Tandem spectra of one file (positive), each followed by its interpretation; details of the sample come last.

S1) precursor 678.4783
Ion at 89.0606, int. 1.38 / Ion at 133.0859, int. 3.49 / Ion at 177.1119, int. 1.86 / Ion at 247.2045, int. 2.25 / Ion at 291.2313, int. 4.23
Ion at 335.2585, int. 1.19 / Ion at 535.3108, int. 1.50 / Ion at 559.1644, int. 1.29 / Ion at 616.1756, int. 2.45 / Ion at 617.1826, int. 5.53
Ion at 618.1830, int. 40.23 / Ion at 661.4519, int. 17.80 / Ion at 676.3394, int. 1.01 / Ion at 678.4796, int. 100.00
Ion formula probably C35H68NO11+. Retention 1.2 min.

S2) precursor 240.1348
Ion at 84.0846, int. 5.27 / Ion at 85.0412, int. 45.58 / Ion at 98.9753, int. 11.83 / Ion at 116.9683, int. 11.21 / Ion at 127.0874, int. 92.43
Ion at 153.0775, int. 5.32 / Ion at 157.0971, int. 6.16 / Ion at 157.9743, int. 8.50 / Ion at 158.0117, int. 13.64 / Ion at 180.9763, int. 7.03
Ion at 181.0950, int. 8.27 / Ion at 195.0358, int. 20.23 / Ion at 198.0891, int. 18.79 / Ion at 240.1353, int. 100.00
Mass differences fit C3H6 to 198.0891. Small ions: 127.0874 C6H11N2O+. Formula: undetermined. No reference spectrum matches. Retention 1.3 min.

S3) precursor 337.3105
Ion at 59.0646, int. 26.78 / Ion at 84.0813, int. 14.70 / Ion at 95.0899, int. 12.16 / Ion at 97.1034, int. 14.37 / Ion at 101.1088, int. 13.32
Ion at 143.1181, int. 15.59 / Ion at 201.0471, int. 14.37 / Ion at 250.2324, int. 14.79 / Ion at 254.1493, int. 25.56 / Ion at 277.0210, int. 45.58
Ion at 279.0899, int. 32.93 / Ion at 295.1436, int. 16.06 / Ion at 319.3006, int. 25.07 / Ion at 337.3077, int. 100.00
Mass differences fit H2O to 319.3006. Small ions: 84.0813 C5H10N+. Formula: undetermined. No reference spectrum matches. Retention 1.3 min.

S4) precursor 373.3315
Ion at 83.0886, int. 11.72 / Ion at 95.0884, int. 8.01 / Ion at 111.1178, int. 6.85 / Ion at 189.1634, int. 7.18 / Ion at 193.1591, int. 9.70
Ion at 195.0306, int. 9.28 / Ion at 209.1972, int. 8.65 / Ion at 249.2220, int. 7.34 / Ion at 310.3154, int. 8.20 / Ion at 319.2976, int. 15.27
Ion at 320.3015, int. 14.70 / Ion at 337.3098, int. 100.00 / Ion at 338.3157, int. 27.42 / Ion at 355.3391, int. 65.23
Ion C22H45O4+, likely [M+H]+ of C22H44O4; structure open. Retention 1.3 min.

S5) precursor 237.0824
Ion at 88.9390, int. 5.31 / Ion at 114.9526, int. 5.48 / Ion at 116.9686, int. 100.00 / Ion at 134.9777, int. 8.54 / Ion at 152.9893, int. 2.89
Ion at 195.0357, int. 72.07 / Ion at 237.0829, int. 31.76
Probably not a sample metabolite as such: calcium adduct ion, CaC8H21O3S+. Estimated probability 0.93. Retention 1.3 min.

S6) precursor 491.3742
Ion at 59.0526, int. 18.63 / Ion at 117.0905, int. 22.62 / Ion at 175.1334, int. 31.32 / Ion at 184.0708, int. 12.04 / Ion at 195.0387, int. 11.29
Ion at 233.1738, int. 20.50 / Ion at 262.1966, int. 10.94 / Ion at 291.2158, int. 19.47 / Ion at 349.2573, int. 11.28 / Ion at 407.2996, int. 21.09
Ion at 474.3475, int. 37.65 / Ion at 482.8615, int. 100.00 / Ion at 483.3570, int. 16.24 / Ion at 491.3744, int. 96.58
Mass differences fit NH3 to 474.3475. Formula: undetermined. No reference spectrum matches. Retention 1.3 min.

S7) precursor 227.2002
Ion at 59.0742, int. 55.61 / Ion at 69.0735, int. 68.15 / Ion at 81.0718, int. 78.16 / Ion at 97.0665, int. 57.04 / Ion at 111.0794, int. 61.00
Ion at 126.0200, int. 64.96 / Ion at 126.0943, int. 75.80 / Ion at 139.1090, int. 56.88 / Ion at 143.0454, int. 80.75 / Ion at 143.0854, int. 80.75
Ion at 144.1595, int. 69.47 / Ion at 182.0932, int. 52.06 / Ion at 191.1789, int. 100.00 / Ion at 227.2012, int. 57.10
Ion formula probably C14H27O2+. Some main peaks are unassigned, so the spectrum may be mixed. Retention 1.3 min.

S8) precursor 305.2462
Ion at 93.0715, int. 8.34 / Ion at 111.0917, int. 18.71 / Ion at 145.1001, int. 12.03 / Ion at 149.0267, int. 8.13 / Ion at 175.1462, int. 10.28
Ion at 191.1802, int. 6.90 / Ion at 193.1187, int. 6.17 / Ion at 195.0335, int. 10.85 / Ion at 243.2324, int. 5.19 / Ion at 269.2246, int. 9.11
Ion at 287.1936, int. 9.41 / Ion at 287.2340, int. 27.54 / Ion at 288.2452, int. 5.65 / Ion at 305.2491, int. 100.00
The ion is C20H33O2+. Retention 1.3 min.

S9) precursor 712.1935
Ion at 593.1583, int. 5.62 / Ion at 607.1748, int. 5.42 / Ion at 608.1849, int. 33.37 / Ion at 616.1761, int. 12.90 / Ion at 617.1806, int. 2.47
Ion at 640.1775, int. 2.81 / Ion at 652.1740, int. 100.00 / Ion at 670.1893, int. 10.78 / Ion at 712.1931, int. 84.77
Mass differences fit C2H2O to 670.1893, C2H4O2 to 652.1740. Formula: undetermined. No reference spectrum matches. Retention 1.4 min.

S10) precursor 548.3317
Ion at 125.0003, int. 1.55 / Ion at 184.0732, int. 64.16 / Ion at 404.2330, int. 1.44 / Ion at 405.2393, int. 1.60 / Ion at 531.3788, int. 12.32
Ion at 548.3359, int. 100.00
Ion formula probably C27H51NO8P+. Estimated probability 0.82. Retention 1.4 min.
Annotated peaks: 184.0732 C5H15NO4P+; 548.3359 C27H51NO8P+ (precursor)

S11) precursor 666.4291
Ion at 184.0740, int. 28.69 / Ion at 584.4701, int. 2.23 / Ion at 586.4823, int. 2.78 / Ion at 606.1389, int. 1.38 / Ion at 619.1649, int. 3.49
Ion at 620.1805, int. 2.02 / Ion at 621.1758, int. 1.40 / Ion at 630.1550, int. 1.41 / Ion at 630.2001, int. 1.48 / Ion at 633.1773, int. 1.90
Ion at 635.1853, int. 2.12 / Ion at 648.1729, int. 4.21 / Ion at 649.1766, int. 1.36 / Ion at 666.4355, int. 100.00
Ion C33H65NO10P+, likely [M+H]+ of C33H64NO10P; structure open. A better scan would help confirm this. Estimated probability 0.73. Retention 1.4 min.
Annotated peaks: 184.0740 C5H15NO4P+; 666.4355 C33H65NO10P+ (precursor)

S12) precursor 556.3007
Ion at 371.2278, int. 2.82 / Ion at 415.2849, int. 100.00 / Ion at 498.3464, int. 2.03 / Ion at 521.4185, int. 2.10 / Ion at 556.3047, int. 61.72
Ion formula probably C28H47NO8P+. Class: Glycerophospholipids. Estimated probability 0.75. Retention 1.5 min.
Annotated peaks: 415.2849 C26H39O4+ (loss of C2H8NO4P); 556.3047 C28H47NO8P+ (precursor)

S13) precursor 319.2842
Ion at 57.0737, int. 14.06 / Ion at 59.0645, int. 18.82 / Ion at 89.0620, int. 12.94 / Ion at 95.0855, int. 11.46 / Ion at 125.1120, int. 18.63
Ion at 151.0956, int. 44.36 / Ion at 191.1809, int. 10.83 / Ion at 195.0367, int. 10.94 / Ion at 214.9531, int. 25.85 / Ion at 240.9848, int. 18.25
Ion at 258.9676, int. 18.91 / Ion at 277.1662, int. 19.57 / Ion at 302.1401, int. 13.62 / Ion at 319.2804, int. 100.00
Small ions: 95.0855 C7H11+. Formula: undetermined. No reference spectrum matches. Retention 1.5 min.

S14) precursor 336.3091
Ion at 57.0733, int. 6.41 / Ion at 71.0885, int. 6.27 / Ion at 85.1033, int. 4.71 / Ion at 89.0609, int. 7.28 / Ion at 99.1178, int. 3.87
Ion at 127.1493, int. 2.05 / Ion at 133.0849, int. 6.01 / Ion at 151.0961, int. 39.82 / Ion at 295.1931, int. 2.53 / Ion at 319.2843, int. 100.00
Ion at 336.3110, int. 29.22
[M+NH4]+ of C18H38O4; a weak lead is Triethylene Glycol Monododecyl Ether, CCCCCCCCCCCCOCCOCCOCCO or something close to it. Class: Organooxygen compounds. Estimated probability 0.65. Retention 1.5 min.
Annotated peaks: 151.0961 C6H15O4+ (loss of C12H27N); 319.2843 C18H39O4+ (loss of NH3); 336.3110 C18H42NO4+ (precursor)
Chance of each structure for C18H38O4 [M+NH4]+: Triethylene Glycol Monododecyl Ether, CCCCCCCCCCCCOCCOCCOCCO: 65%; 2-[2-[2-(10-methylundecoxy)ethoxy]ethoxy]ethanol, CC(C)CCCCCCCCCOCCOCCOCCO: 7%; 2-[2-[2-(3-methylundecoxy)ethoxy]ethoxy]ethanol, CCCCCCCCC(C)CCOCCOCCOCCO: 4%; 2-[2-[2-(9-methylundecoxy)ethoxy]ethoxy]ethanol, CCC(C)CCCCCCCCOCCOCCOCCO: 4%; something else: 20%

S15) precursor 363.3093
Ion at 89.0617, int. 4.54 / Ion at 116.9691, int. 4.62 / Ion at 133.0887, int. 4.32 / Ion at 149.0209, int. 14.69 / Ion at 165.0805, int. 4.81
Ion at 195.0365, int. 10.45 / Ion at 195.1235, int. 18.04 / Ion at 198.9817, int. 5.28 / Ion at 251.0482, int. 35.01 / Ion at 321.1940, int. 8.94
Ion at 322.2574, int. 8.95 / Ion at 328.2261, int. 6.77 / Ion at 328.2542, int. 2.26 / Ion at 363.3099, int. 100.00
The ion is C20H43O5+. Another ion of the same compound would help confirm this. Retention 1.5 min.

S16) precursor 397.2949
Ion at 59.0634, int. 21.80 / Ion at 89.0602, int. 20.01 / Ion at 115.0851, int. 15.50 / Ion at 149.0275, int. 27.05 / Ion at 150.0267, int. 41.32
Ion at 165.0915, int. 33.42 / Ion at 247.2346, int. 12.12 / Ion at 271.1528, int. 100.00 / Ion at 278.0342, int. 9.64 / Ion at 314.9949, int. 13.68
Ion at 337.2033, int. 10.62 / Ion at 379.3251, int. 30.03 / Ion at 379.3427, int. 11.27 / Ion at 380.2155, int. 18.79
Small ions: 89.0602 C4H9O2+. Formula: undetermined. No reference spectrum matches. Retention 1.5 min.

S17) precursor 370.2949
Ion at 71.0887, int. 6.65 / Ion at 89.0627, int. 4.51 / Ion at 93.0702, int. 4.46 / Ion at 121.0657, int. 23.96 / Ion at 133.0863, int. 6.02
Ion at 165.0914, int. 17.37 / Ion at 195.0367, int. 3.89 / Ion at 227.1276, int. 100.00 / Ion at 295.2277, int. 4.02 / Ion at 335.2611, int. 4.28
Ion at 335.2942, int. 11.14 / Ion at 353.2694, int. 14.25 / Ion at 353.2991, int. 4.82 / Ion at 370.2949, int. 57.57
[M+NH4]+ of C21H36O4; a weak lead is CCCCCCC(C)(C)c1ccc(OCCOCCOCCO)cc1 or something close to it. Estimated probability 0.51. Retention 1.6 min.
Annotated peaks: 93.0702 C7H9+; 121.0657 C8H9O+; 165.0914 C10H13O2+; 227.1276 C12H19O4+ (loss of C9H21N); 295.2277 C18H31O3+ (loss of C3H9NO); 353.2694 C21H37O4+ (loss of NH3); 370.2949 C21H40NO4+ (precursor)
Chance of each structure for C21H36O4 [M+NH4]+: CCCCCCC(C)(C)c1ccc(OCCOCCOCCO)cc1: 43%; 2-[2-[2-(4-nonylphenoxy)ethoxy]ethoxy]ethanol, CCCCCCCCCc1ccc(OCCOCCOCCO)cc1: 3%; something else: 54%

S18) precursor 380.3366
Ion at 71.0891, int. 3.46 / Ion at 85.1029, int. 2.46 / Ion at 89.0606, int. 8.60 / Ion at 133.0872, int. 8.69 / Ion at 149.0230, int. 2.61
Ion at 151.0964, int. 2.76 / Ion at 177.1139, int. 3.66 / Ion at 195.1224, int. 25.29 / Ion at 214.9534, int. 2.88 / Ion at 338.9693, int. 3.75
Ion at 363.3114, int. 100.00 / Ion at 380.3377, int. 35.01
[M+NH4]+ of C20H42O5; probably 3,6,9,12-Tetraoxatetracosan-1-ol, CCCCCCCCCCCCOCCOCCOCCOCCO or a near isomer. Class: Organooxygen compounds. Estimated probability 0.74. Retention 1.6 min.
Annotated peaks: 195.1224 C8H19O5+ (loss of C12H27N); 363.3114 C20H43O5+ (loss of NH3); 380.3377 C20H46NO5+ (precursor)
Chance of each structure for C20H42O5 [M+NH4]+: 3,6,9,12-Tetraoxatetracosan-1-ol, CCCCCCCCCCCCOCCOCCOCCOCCO: 74%; 2-[2-[2-[2-(9-methylundecoxy)ethoxy]ethoxy]ethoxy]ethanol, CCC(C)CCCCCCCCOCCOCCOCCOCCO: 3%; 2-[2-[2-[2-(10-methylundecoxy)ethoxy]ethoxy]ethoxy]ethanol, CC(C)CCCCCCCCCOCCOCCOCCOCCO: 3%; something else: 20%

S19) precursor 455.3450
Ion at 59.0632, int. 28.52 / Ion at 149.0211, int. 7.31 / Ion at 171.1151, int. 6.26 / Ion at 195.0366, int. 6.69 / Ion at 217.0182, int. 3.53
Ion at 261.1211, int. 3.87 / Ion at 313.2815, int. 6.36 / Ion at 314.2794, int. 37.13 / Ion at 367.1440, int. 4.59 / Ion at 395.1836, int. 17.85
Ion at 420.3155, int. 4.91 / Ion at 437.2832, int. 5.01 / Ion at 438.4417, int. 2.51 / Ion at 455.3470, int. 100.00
Ion formula probably C25H47N2O5+. Another ion of the same compound would help confirm this. Retention 1.6 min.

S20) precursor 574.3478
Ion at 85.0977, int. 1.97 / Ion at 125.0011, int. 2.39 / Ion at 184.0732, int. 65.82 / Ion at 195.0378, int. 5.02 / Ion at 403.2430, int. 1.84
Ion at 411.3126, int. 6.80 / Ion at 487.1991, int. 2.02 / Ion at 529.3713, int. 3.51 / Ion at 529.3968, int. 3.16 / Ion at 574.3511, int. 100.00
Ion formula probably C29H53NO8P+. Retention 1.6 min.
Annotated peaks: 184.0732 C5H15NO4P+; 411.3126 C24H43O5+ (loss of C5H10NO3P); 574.3511 C29H53NO8P+ (precursor)

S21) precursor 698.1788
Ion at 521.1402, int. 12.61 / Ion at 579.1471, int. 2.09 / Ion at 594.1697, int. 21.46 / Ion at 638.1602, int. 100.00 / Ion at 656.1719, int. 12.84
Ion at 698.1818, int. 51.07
Mass differences fit C2H2O to 656.1719, C2H4O2 to 638.1602. Formula: undetermined. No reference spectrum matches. Retention 1.6 min.

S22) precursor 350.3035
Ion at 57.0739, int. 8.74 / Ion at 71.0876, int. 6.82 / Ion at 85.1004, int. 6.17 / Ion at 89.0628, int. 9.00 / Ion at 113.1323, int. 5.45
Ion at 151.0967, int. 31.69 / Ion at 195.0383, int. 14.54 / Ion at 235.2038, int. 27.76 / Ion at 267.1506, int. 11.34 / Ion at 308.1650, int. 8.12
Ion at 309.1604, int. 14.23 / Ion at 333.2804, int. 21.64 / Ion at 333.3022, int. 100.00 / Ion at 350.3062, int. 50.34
Small ions: 113.1323 C8H17+, 85.1004 C6H13+. Formula: undetermined. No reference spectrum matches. Retention 1.6 min.

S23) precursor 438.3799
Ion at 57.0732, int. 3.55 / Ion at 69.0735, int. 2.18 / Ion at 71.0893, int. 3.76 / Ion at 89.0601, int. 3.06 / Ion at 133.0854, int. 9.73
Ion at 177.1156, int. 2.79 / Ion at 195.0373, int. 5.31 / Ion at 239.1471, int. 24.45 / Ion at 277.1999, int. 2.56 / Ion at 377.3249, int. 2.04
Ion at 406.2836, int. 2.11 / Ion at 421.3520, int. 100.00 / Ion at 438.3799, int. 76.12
Ion formula probably C23H52NO6+. This spectrum alone may not be enough to confirm it. Estimated probability 0.58. Retention 1.6 min.
Annotated peaks: 421.3520 C23H49O6+ (loss of NH3); 438.3799 C23H52NO6+ (precursor)
Chance of each structure for C23H48O6 [M+NH4]+: 2-[2-[2-[2-(2-tridecoxyethoxy)ethoxy]ethoxy]ethoxy]ethanol, CCCCCCCCCCCCCOCCOCCOCCOCCOCCO: 15%; something else: 85%

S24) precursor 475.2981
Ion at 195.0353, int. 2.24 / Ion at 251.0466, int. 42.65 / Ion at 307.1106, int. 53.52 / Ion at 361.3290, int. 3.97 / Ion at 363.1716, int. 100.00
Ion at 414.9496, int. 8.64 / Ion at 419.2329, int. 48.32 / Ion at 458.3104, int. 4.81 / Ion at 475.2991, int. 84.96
[M+H]+ of C28H43O4P; best candidate, uncertain: bis(2,4-ditert-butylphenyl) hydrogen phosphate, CC(C)(C)c1ccc(OP(=O)(O)Oc2ccc(C(C)(C)C)cc2C(C)(C)C)c(C(C)(C)C)c1. Class: Organic phosphoric acids and derivatives. Estimated probability 0.59. Retention 1.6 min.
Annotated peaks: 251.0466 C12H12O4P+; 307.1106 C16H20O4P+ (loss of C12H24); 363.1716 C20H28O4P+ (loss of C8H16); 419.2329 C24H36O4P+ (loss of C4H8); 475.2991 C28H44O4P+ (precursor)
Chance of each structure for C28H43O4P [M+H]+: bis(2,4-ditert-butylphenyl) hydrogen phosphate, CC(C)(C)c1ccc(OP(=O)(O)Oc2ccc(C(C)(C)C)cc2C(C)(C)C)c(C(C)(C)C)c1: 59%; something else: 41%

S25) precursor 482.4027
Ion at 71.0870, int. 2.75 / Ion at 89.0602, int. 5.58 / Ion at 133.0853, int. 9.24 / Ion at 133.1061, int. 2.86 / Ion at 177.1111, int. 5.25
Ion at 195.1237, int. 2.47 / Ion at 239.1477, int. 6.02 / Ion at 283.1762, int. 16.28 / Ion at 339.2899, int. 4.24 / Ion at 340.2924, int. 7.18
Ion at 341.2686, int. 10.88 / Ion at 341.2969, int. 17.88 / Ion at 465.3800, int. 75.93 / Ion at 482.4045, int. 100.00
Ion C25H56NO7+, likely [M+NH4]+ of C25H52O7; structure open. Class: Organooxygen compounds. Estimated probability 0.86. Retention 1.7 min.
Annotated peaks: 239.1477 C10H23O6+; 283.1762 C12H27O7+ (loss of C13H29N); 465.3800 C25H53O7+ (loss of NH3); 482.4045 C25H56NO7+ (precursor)
Chance of each structure for C25H52O7 [M+NH4]+: CCCCCCCCCCCCCOCCOCCOCCOCCOCCOCCO: 22%; CCCCCCCCCCCC(C)OCCOCCOCCOCCOCCOCCO (in silico): 10%; something else: 68%

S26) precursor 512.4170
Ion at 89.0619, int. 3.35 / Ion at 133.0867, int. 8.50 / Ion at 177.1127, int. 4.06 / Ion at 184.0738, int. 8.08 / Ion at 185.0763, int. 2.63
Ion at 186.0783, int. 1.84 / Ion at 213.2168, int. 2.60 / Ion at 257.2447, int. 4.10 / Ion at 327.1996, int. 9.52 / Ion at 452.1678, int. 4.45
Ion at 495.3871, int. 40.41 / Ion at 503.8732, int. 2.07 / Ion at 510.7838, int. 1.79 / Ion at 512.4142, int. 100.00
[M+NH4]+ of C26H54O8; a weak lead is Dodecylheptaglycol, CCCCCCCCCCCCOCCOCCOCCOCCOCCOCCOCCO or something close to it. Class: Organooxygen compounds. Estimated probability 0.62. Retention 1.7 min.
Annotated peaks: 133.0867 C6H13O3+; 177.1127 C8H17O4+; 184.0738 C9H12O4+•; 327.1996 C14H31O8+ (loss of C12H27N); 495.3871 C26H55O8+ (loss of NH3); 512.4142 C26H58NO8+ (precursor)
Chance of each structure for C26H54O8 [M+NH4]+: Dodecylheptaglycol, CCCCCCCCCCCCOCCOCCOCCOCCOCCOCCOCCO: 62%; something else: 38%

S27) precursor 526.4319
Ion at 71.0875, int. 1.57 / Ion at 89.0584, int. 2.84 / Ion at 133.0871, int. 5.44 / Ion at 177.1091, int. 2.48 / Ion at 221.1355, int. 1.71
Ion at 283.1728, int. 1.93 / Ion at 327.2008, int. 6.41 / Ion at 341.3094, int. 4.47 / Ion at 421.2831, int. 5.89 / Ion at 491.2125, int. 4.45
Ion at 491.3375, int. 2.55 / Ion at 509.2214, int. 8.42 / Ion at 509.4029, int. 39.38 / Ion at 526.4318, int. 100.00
Ion formula probably C27H60NO8+. A better scan would help confirm this. Estimated probability 0.70. Retention 1.7 min.
Annotated peaks: 327.2008 C14H31O8+ (loss of C13H29N); 509.4029 C27H57O8+ (loss of NH3); 526.4318 C27H60NO8+ (precursor)
Chance of each structure for C27H56O8 [M+NH4]+: CCCCCCCCCCCCCOCCOCCOCCOCCOCCOCCOCCO: 23%; CC(C)CCCCCCCCCCOCCOCCOCCOCCOCCOCCOCCO: 9%; something else: 68%

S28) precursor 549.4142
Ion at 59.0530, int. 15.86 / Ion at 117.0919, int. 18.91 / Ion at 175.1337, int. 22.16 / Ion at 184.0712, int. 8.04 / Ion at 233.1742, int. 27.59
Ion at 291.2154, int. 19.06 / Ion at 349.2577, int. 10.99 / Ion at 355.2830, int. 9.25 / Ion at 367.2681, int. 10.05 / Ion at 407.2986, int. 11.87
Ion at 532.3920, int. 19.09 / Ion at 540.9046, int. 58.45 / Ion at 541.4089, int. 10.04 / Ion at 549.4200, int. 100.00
Mass differences fit NH3 to 532.3920. Small ions: 117.0919 C6H13O2+. Formula: undetermined. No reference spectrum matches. Retention 1.7 min.

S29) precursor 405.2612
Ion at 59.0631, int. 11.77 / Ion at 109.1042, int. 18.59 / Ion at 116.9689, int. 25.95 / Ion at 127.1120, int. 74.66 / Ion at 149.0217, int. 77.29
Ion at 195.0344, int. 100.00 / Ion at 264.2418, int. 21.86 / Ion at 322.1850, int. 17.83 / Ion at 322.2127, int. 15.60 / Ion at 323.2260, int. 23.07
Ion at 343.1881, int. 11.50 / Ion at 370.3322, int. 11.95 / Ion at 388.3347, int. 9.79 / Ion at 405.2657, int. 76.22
Ion formula probably C24H37O5+. Another ion of the same compound would help confirm this. Retention 1.7 min.

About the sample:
Source: Homo sapiens
Material: white subcutaneous adipose tissue
Method: QTOF positive mode
Study: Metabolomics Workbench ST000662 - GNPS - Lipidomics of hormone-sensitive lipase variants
Keywords: Metabolomics Workbench, ST000662, MS analysis
